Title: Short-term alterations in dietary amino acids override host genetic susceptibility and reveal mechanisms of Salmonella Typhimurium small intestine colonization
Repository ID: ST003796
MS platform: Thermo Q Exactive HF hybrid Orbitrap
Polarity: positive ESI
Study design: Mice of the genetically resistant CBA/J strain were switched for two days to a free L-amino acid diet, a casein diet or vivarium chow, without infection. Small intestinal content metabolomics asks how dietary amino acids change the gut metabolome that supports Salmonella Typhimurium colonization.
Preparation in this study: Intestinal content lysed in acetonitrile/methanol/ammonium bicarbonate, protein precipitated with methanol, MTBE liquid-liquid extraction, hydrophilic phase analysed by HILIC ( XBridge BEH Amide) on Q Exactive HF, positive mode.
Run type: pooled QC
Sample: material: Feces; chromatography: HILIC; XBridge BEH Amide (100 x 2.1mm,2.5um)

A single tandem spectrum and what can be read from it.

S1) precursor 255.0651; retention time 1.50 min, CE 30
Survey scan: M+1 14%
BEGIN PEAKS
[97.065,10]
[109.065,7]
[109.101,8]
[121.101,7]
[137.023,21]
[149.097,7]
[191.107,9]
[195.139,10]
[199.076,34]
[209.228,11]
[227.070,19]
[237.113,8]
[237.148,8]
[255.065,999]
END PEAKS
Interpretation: The ion is C15H11O4+.
